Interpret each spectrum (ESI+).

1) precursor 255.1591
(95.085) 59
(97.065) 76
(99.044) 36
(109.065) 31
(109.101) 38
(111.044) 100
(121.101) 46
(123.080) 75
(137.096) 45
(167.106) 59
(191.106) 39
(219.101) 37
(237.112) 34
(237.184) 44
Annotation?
Ion C14H23O4+, likely [M+H]+ of C14H22O4; structure open. Confidence 0.77. The spectrum may be mixed. tR 12.9 min. CE 32.
Peak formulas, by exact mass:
95.085 = C7H11+ (C7H12O4 lost)
97.065 = C6H9O+ (C8H14O3 lost)
99.044 = C5H7O2+ (C9H16O2 lost)
109.065 = C7H9O+ (C7H14O3 lost)
109.101 = C8H13+ (C6H10O4 lost)
111.044 = C6H7O2+ (C8H16O2 lost)
137.096 = C9H13O+ (C5H10O3 lost)
167.106 = C10H15O2+ (C4H8O2 lost)
191.106 = C12H15O2+ (C2H8O2 lost)

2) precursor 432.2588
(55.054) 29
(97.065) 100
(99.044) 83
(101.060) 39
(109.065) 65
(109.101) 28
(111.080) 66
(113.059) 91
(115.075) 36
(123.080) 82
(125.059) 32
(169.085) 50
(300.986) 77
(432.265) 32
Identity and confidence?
Best ion formula, uncertain: C21H38NO8+. A better scan would help confirm this. Confidence 0.74. tR 12.9 min. CE 32.
Peak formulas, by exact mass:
55.054 = C4H7+
97.065 = C6H9O+
99.044 = C5H7O2+
101.060 = C5H9O2+
109.065 = C7H9O+
109.101 = C8H13+
111.080 = C7H11O+
113.059 = C6H9O2+
115.075 = C6H11O2+
125.059 = C7H9O2+
169.085 = C9H13O3+

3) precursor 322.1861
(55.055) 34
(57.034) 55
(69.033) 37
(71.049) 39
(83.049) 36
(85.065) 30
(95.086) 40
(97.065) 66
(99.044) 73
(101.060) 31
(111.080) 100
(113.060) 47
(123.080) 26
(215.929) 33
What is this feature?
Ion C14H28NO7+, likely [M+NH4]+ of C14H24O7; structure open. Confidence 0.75. tR 12.9 min. CE 32.
Peak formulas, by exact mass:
55.055 = C4H7+
57.034 = C3H5O+
69.033 = C4H5O+
71.049 = C4H7O+
83.049 = C5H7O+
85.065 = C5H9O+
95.086 = C7H11+
97.065 = C6H9O+
99.044 = C5H7O2+
101.060 = C5H9O2+
111.080 = C7H11O+
113.060 = C6H9O2+

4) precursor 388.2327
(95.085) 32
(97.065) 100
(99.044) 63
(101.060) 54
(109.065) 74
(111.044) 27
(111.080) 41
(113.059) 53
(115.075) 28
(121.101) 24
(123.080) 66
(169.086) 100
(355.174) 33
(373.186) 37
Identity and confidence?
Best ion formula, uncertain: C19H34NO7+. This ion alone may not settle the call. Confidence 0.89. tR 13.0 min. CE 32.
Peak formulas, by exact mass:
95.085 = C7H11+
97.065 = C6H9O+
99.044 = C5H7O2+
101.060 = C5H9O2+
109.065 = C7H9O+
111.044 = C6H7O2+
111.080 = C7H11O+
113.059 = C6H9O2+
115.075 = C6H11O2+
169.086 = C9H13O3+

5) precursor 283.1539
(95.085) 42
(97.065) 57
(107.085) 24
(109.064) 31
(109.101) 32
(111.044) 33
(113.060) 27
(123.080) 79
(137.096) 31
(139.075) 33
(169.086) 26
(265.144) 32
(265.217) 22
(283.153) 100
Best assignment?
Ion C15H23O5+, likely [M+H]+ of C15H22O5; structure open. Confidence 0.75. The spectrum may be mixed. tR 13.0 min. CE 32.
Structure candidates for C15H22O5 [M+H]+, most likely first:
artemisinin, CC1CCC2C(C)C(=O)OC3OC4(C)CCC1C32OO4 0.29
CC(C=CC1(O)C2(C)COC1(C)CC(O)C2)=CC(=O)O 0.09
CC1CCC23OOC(C)(O2)C2OC3(C1)C(C)C(=O)C2C 0.05
not listed 0.57
Peak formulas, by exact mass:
95.085 = C7H11+ (C8H12O5 lost)
97.065 = C6H9O+ (C9H14O4 lost)
107.085 = C8H11+ (C7H12O5 lost)
109.064 = C7H9O+ (C8H14O4 lost)
109.101 = C8H13+ (C7H10O5 lost)
111.044 = C6H7O2+ (C9H16O3 lost)
113.060 = C6H9O2+ (C9H14O3 lost)
137.096 = C9H13O+ (C6H10O4 lost)
139.075 = C8H11O2+ (C7H12O3 lost)
169.086 = C9H13O3+ (C6H10O2 lost)
265.144 = C15H21O4+ (H2O lost)
283.153 = precursor

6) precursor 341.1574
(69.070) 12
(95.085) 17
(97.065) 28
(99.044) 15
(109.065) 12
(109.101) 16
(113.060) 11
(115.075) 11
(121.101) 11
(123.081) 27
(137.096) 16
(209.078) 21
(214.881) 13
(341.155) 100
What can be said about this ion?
Ion C15H26NaO7+, likely [M+Na]+ of C15H26O7; structure open. A better scan would help confirm this. Confidence 0.72. The spectrum may be mixed. tR 13.0 min. CE 32.
Peak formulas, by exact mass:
69.070 = C5H9+
95.085 = C7H11+
97.065 = C6H9O+
99.044 = C5H7O2+
109.065 = C7H9O+
109.101 = C8H13+
113.060 = C6H9O2+
115.075 = C6H11O2+
137.096 = C9H13O+
209.078 = C9H14NaO4+ (C6H12O3 lost)
341.155 = precursor

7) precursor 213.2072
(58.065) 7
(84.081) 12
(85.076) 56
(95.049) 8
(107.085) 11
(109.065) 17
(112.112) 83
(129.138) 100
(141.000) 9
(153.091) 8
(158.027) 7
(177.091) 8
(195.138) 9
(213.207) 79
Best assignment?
Best ion formula, uncertain: C11H25N4+. Confidence 0.78. tR 13.0 min. CE 32.
Peak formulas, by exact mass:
58.065 = C3H8N+ (C8H17N3 lost)
84.081 = C5H10N+ (C6H15N3 lost)
85.076 = C4H9N2+ (C7H16N2 lost)
107.085 = C8H11+ (C3H14N4 lost)
112.112 = C7H14N+ (C4H11N3 lost)
129.138 = C7H17N2+ (C4H8N2 lost)
213.207 = precursor

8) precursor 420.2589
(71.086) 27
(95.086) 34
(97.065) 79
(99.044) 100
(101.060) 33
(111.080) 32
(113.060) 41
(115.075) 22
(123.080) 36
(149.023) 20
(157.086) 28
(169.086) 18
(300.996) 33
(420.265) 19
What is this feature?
Ion C20H38NO8+, likely [M+NH4]+ of C20H34O8; structure open. Confidence 0.82. tR 13.0 min. CE 32.
Peak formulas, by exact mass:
71.086 = C5H11+
95.086 = C7H11+
97.065 = C6H9O+
99.044 = C5H7O2+
101.060 = C5H9O2+
111.080 = C7H11O+
113.060 = C6H9O2+
115.075 = C6H11O2+
149.023 = C8H5O3+
157.086 = C8H13O3+
169.086 = C9H13O3+

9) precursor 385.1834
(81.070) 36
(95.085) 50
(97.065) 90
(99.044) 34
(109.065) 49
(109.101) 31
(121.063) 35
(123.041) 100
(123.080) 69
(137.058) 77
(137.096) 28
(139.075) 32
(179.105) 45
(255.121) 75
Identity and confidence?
Ion C17H30NaO8+, likely [M+Na]+ of C17H30O8; structure open. This ion alone may not settle the call. Confidence 0.89. The spectrum may be mixed. tR 13.0 min. CE 32.
Peak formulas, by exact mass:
81.070 = C6H9+
95.085 = C7H11+
97.065 = C6H9O+
99.044 = C5H7O2+
109.065 = C7H9O+
109.101 = C8H13+
121.063 = C6H10NaO+
123.041 = C5H8NaO2+
137.058 = C6H10NaO2+
137.096 = C9H13O+
139.075 = C8H11O2+
179.105 = C9H16NaO2+

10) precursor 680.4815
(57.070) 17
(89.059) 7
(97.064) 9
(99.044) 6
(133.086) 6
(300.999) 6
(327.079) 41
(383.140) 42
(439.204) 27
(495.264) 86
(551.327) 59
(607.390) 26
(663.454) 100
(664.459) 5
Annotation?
[M+NH4]+ of C42H63O4P; best candidate, uncertain: Tris(2,4-di-tert-butylphenyl)phosphate, CC(C)(C)c1ccc(OP(=O)(Oc2ccc(C(C)(C)C)cc2C(C)(C)C)Oc2ccc(C(C)(C)C)cc2C(C)(C)C)c(C(C)(C)C)c1. Confidence 0.57. tR 13.0 min. CE 32.
Structure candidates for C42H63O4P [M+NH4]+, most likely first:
Tris(2,4-di-tert-butylphenyl)phosphate, CC(C)(C)c1ccc(OP(=O)(Oc2ccc(C(C)(C)C)cc2C(C)(C)C)Oc2ccc(C(C)(C)C)cc2C(C)(C)C)c(C(C)(C)C)c1 0.57
not listed 0.43
Peak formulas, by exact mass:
57.070 = C4H9+
97.064 = C6H9O+
383.140 = C22H24O4P+
439.204 = C26H32O4P+
495.264 = C30H40O4P+ (C12H27N lost)
551.327 = C34H48O4P+ (C8H19N lost)
607.390 = C38H56O4P+ (C4H11N lost)
663.454 = C42H64O4P+ (NH3 lost)

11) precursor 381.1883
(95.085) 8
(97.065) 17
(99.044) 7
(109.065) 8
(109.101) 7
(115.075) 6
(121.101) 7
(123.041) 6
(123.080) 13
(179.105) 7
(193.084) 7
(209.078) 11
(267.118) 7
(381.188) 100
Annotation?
Ion C18H30NaO7+, likely [M+Na]+ of C18H30O7; structure open. Confidence 0.81. The spectrum may be mixed. tR 13.0 min. CE 32.
Peak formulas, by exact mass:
95.085 = C7H11+
97.065 = C6H9O+
99.044 = C5H7O2+
109.065 = C7H9O+
109.101 = C8H13+
115.075 = C6H11O2+
123.041 = C5H8NaO2+
179.105 = C9H16NaO2+
193.084 = C9H14NaO3+ (C9H16O4 lost)
209.078 = C9H14NaO4+ (C9H16O3 lost)
381.188 = precursor

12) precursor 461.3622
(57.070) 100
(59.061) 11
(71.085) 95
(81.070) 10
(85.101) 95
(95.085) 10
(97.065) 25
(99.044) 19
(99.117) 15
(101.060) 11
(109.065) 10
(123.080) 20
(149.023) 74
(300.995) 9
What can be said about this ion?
Tentatively CC(C)CCCCCCCCOC(=O)c1ccccc1C(=O)OCCCCCCCC(C)C or a related isomer (C29H48O4, [M+H]+). Confidence 0.51. tR 13.0 min. CE 32.
Structure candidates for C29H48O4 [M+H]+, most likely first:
CC(C)CCCCCCCCOC(=O)c1ccccc1C(=O)OCCCCCCCC(C)C 0.09
1-O-decyl 2-O-undecyl benzene-1,2-dicarboxylate, CCCCCCCCCCCOC(=O)c1ccccc1C(=O)OCCCCCCCCCC 0.08
CC(C)CCCCCCCCCCOC(=O)c1ccccc1C(=O)OCCCCCC(C)C 0.05
1-O-decyl 2-O-(9-methyldecyl) benzene-1,2-dicarboxylate, CCCCCCCCCCOC(=O)c1ccccc1C(=O)OCCCCCCCCC(C)C 0.04
2-O-(8-methylnonyl) 1-O-undecyl benzene-1,2-dicarboxylate, CCCCCCCCCCCOC(=O)c1ccccc1C(=O)OCCCCCCCC(C)C 0.03
not listed 0.71
Peak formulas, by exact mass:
57.070 = C4H9+
71.085 = C5H11+
81.070 = C6H9+
85.101 = C6H13+
95.085 = C7H11+
97.065 = C6H9O+
99.044 = C5H7O2+
99.117 = C7H15+
101.060 = C5H9O2+
109.065 = C7H9O+
149.023 = C8H5O3+

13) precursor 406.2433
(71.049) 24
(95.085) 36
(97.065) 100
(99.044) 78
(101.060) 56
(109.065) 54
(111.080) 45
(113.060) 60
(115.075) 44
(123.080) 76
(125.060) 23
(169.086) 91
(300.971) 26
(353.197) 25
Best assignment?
Ion C19H36NO8+, likely [M+NH4]+ of C19H32O8; structure open. Confidence 0.87. tR 13.1 min. CE 32.
Peak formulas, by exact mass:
71.049 = C4H7O+
95.085 = C7H11+
97.065 = C6H9O+
99.044 = C5H7O2+
101.060 = C5H9O2+
109.065 = C7H9O+
111.080 = C7H11O+
113.060 = C6H9O2+
115.075 = C6H11O2+
125.060 = C7H9O2+
169.086 = C9H13O3+
353.197 = C19H29O6+ (2 H2O + NH3 lost)

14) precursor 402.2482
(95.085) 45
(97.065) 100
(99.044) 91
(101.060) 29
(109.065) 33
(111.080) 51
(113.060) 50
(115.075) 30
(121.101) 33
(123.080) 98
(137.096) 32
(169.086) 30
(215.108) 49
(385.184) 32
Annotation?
Best ion formula, uncertain: C20H36NO7+. Confidence 0.68. tR 13.1 min. CE 32.
Peak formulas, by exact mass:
95.085 = C7H11+
97.065 = C6H9O+
99.044 = C5H7O2+
101.060 = C5H9O2+
109.065 = C7H9O+
111.080 = C7H11O+
113.060 = C6H9O2+
115.075 = C6H11O2+
137.096 = C9H13O+
169.086 = C9H13O3+

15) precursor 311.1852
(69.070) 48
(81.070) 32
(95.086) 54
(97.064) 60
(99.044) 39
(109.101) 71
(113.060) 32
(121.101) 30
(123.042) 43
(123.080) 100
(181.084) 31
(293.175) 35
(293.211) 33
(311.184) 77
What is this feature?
Best ion formula, uncertain: C15H28NaO5+. Confidence 0.50. The spectrum may be mixed. tR 13.1 min. CE 32.
Peak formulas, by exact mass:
69.070 = C5H9+
81.070 = C6H9+
95.086 = C7H11+
97.064 = C6H9O+
99.044 = C5H7O2+
109.101 = C8H13+
113.060 = C6H9O2+ (C9H19NaO3 lost)
123.042 = C5H8NaO2+ (C10H20O3 lost)
181.084 = C8H14NaO3+ (C7H14O2 lost)
311.184 = precursor

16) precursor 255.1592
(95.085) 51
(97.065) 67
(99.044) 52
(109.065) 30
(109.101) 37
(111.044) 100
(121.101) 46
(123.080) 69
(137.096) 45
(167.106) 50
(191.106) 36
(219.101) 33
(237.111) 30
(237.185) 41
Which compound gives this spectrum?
Ion C14H23O4+, likely [M+H]+ of C14H22O4; structure open. Confidence 0.77. The spectrum may be mixed. tR 13.1 min. CE 32.
Peak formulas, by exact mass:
95.085 = C7H11+ (C7H12O4 lost)
97.065 = C6H9O+ (C8H14O3 lost)
99.044 = C5H7O2+ (C9H16O2 lost)
109.065 = C7H9O+ (C7H14O3 lost)
109.101 = C8H13+ (C6H10O4 lost)
111.044 = C6H7O2+ (C8H16O2 lost)
137.096 = C9H13O+ (C5H10O3 lost)
167.106 = C10H15O2+ (C4H8O2 lost)
191.106 = C12H15O2+ (C2H8O2 lost)

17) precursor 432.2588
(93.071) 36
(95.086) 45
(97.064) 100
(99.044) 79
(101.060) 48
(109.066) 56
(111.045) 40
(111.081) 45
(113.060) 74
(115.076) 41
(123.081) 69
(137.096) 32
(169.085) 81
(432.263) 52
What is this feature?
Candidate ion formulas, none certain: C21H38NO8+, score 0.62. Under C21H38NO8+: peaks explained: 169.085 C9H13O3+, 137.096 C9H13O+, 115.076 C6H11O2+, 113.060 C6H9O2+, 111.081 C7H11O+, 111.045 C6H7O2+, 109.066 C7H9O+, 101.060 C5H9O2+, 99.044 C5H7O2+, 97.064 C6H9O+, 95.086 C7H11+, 93.071 C7H9+. tR 13.1 min. CE 32.

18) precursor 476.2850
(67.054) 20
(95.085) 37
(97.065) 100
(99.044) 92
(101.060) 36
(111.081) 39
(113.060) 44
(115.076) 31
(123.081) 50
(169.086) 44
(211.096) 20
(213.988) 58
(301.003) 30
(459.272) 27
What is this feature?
Fragments with one fitting formula: 115.076 C6H11O2+, 113.060 C6H9O2+, 111.081 C7H11O+, 95.085 C7H11+, 67.054 C5H7+. tR 13.1 min. CE 32.

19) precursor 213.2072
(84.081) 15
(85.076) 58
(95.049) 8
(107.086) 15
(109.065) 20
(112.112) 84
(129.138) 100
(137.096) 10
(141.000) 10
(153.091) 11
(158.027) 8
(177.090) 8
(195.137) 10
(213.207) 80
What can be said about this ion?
Best ion formula, uncertain: C11H25N4+. Confidence 0.78. tR 13.1 min. CE 32.
Peak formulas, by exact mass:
84.081 = C5H10N+ (C6H15N3 lost)
85.076 = C4H9N2+ (C7H16N2 lost)
107.086 = C8H11+ (C3H14N4 lost)
112.112 = C7H14N+ (C4H11N3 lost)
129.138 = C7H17N2+ (C4H8N2 lost)
213.207 = precursor

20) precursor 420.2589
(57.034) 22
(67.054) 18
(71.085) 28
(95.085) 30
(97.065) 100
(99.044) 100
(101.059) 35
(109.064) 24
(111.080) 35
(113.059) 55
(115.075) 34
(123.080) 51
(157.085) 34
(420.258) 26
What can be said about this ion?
Ion C20H38NO8+, likely [M+NH4]+ of C20H34O8; structure open. Confidence 0.82. tR 13.2 min. CE 32.
Peak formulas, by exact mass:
57.034 = C3H5O+
67.054 = C5H7+
71.085 = C5H11+
95.085 = C7H11+
97.065 = C6H9O+
99.044 = C5H7O2+
101.059 = C5H9O2+
109.064 = C7H9O+
111.080 = C7H11O+
113.059 = C6H9O2+
115.075 = C6H11O2+
157.085 = C8H13O3+
420.258 = precursor

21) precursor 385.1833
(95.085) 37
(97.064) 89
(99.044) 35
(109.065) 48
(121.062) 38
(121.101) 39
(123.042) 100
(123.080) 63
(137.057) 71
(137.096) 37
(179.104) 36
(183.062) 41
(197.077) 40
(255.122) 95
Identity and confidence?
Fragments with one fitting formula: 95.085 C7H11+. Candidate ion formulas, none certain: C17H30NaO8+, score 0.22. The spectrum may be mixed. tR 13.2 min. CE 32.

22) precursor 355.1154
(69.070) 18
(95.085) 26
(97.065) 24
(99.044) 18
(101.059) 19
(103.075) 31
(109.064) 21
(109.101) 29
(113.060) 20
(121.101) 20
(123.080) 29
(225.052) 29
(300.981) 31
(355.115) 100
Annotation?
Ion C15H24KO7+, likely [M+K]+ of C15H24O7; structure open. This ion alone may not settle the call. Confidence 0.83. The spectrum may be mixed. tR 13.2 min. CE 32.
Peak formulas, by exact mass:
69.070 = C5H9+
95.085 = C7H11+
97.065 = C6H9O+
99.044 = C5H7O2+
101.059 = C5H9O2+
103.075 = C5H11O2+
109.064 = C7H9O+
109.101 = C8H13+
113.060 = C6H9O2+
225.052 = C9H14KO4+ (C6H10O3 lost)
355.115 = precursor

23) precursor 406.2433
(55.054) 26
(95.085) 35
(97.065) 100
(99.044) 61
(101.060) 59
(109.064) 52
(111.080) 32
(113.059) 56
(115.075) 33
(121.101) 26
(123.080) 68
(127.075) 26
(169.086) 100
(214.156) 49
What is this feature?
Ion C19H36NO8+, likely [M+NH4]+ of C19H32O8; structure open. Confidence 0.85. tR 13.2 min. CE 32.
Peak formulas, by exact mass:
55.054 = C4H7+
95.085 = C7H11+
97.065 = C6H9O+
99.044 = C5H7O2+
101.060 = C5H9O2+
109.064 = C7H9O+
111.080 = C7H11O+
113.059 = C6H9O2+
115.075 = C6H11O2+
127.075 = C7H11O2+
169.086 = C9H13O3+

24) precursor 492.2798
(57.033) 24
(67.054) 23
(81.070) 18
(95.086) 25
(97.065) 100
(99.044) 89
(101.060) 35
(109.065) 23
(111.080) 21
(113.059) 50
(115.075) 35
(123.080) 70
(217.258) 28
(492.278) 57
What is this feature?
Best ion formula, uncertain: C23H42NO10+. A better scan would help confirm this. Confidence 0.86. tR 13.2 min. CE 32.
Peak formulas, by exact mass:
57.033 = C3H5O+
67.054 = C5H7+
81.070 = C6H9+
95.086 = C7H11+
97.065 = C6H9O+
99.044 = C5H7O2+
101.060 = C5H9O2+
109.065 = C7H9O+
111.080 = C7H11O+
113.059 = C6H9O2+
115.075 = C6H11O2+
492.278 = precursor

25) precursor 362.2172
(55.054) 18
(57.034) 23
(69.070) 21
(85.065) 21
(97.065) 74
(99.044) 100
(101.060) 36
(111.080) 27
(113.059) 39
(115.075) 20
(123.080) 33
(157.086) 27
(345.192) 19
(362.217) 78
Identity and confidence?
Ion C17H32NO7+, likely [M+NH4]+ of C17H28O7; structure open. A better scan would help confirm this. Confidence 0.75. tR 13.2 min. CE 32.
Peak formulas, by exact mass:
55.054 = C4H7+
57.034 = C3H5O+
69.070 = C5H9+
85.065 = C5H9O+
97.065 = C6H9O+
99.044 = C5H7O2+
101.060 = C5H9O2+
111.080 = C7H11O+
113.059 = C6H9O2+
115.075 = C6H11O2+
157.086 = C8H13O3+
345.192 = C17H29O7+ (NH3 lost)
362.217 = precursor

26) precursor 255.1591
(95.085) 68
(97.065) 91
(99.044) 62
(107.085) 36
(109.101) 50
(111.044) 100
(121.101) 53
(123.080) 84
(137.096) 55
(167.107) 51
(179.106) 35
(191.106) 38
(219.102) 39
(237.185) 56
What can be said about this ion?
Ion C14H23O4+, likely [M+H]+ of C14H22O4; structure open. Confidence 0.77. The spectrum may be mixed. tR 13.2 min. CE 32.
Peak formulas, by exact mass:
95.085 = C7H11+ (C7H12O4 lost)
97.065 = C6H9O+ (C8H14O3 lost)
99.044 = C5H7O2+ (C9H16O2 lost)
107.085 = C8H11+ (C6H12O4 lost)
109.101 = C8H13+ (C6H10O4 lost)
111.044 = C6H7O2+ (C8H16O2 lost)
137.096 = C9H13O+ (C5H10O3 lost)
167.107 = C10H15O2+ (C4H8O2 lost)
179.106 = C11H15O2+ (C3H8O2 lost)
191.106 = C12H15O2+ (C2H8O2 lost)

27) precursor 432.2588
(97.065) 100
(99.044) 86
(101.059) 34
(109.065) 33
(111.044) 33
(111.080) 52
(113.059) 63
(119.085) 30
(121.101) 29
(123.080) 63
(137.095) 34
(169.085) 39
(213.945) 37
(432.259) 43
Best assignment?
Ion C21H38NO8+, likely [M+NH4]+ of C21H34O8; structure open. Confidence 0.77. tR 13.2 min. CE 32.
Peak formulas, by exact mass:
97.065 = C6H9O+
99.044 = C5H7O2+
101.059 = C5H9O2+
109.065 = C7H9O+
111.044 = C6H7O2+
111.080 = C7H11O+
113.059 = C6H9O2+
119.085 = C9H11+
137.095 = C9H13O+
169.085 = C9H13O3+
432.259 = precursor

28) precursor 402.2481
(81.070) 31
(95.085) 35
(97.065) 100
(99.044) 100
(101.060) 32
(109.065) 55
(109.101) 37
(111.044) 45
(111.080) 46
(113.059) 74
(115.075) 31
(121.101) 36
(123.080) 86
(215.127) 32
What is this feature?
Best ion formula, uncertain: C20H36NO7+. Confidence 0.68. tR 13.2 min. CE 32.
Peak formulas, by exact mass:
81.070 = C6H9+
95.085 = C7H11+
97.065 = C6H9O+
99.044 = C5H7O2+
101.060 = C5H9O2+
109.065 = C7H9O+
109.101 = C8H13+
111.044 = C6H7O2+
111.080 = C7H11O+
113.059 = C6H9O2+
115.075 = C6H11O2+
215.127 = C11H19O4+ (C9H17NO3 lost)

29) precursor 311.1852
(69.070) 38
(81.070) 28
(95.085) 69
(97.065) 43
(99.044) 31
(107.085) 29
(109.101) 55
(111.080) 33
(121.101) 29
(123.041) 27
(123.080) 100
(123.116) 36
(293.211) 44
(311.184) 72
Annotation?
Best ion formula, uncertain: C17H27O5+. A better scan would help confirm this. Confidence 0.78. The spectrum may be mixed. tR 13.2 min. CE 32.
Peak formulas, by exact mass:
69.070 = C5H9+
81.070 = C6H9+
95.085 = C7H11+
97.065 = C6H9O+
99.044 = C5H7O2+
107.085 = C8H11+
109.101 = C8H13+
111.080 = C7H11O+
311.184 = precursor

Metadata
Organism or sample type: Mus musculus
Acquired on: Thermo Q Exactive HF hybrid Orbitrap
Medium: standard chow diet
Material: liver
Study: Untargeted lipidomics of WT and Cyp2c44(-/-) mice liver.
